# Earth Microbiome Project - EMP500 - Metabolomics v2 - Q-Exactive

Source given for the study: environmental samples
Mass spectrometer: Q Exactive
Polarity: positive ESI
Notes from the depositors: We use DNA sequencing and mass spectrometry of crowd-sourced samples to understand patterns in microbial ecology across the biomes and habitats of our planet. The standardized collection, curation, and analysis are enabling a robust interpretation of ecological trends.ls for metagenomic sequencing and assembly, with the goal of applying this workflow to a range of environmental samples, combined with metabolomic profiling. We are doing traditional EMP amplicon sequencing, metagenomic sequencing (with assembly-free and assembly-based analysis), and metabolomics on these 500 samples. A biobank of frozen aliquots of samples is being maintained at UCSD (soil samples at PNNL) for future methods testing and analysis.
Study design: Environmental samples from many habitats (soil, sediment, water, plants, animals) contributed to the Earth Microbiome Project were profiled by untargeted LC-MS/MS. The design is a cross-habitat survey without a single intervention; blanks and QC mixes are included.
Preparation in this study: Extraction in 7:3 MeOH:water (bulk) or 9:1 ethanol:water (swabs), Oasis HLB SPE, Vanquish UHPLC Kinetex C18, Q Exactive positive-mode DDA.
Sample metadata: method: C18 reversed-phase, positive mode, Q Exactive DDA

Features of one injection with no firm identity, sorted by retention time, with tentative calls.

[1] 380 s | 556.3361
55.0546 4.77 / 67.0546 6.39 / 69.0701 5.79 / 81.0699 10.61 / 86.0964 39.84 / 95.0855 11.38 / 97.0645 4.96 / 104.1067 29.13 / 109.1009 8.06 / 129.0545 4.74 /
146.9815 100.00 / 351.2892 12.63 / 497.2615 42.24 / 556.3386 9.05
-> Likely the lipid LPC 19:2 (C27H52NO7P, [M+Na]+). Estimated probability 0.77.
Peak formulas, by exact mass: 55.0546 C4H7+; 67.0546 C5H7+; 69.0701 C5H9+; 81.0699 C6H9+; 86.0964 C5H12N+; 95.0855 C7H11+; 97.0645 C6H9O+; 104.1067 C5H14NO+; 109.1009 C8H13+; 129.0545 C6H9O3+; 146.9815 C2H5NaO4P+; 351.2892 C22H39O3+; 556.3386 precursor

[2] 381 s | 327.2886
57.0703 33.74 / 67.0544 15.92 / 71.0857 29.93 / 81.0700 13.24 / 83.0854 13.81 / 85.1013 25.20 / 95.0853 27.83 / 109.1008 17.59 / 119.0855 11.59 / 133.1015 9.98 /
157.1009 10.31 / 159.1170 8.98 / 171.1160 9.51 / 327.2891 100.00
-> Tentative composition C20H39O3+. Estimated probability 0.71.
Peak formulas, by exact mass: 57.0703 C4H9+; 67.0544 C5H7+; 71.0857 C5H11+; 81.0700 C6H9+; 83.0854 C6H11+; 85.1013 C6H13+; 95.0853 C7H11+; 109.1008 C8H13+; 119.0855 C9H11+; 133.1015 C10H13+; 159.1170 C12H15+; 327.2891 precursor

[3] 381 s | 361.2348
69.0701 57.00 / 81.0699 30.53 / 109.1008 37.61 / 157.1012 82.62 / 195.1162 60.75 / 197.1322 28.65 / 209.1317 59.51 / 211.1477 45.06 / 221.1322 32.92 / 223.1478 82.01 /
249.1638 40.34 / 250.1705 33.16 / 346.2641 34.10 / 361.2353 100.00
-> By mass alone: 157.1012 C12H13+, 109.1008 C8H13+, 81.0699 C6H9+, 69.0701 C5H9+. Tentative formulas, best first: C20H34NaO4+, score 0.14.
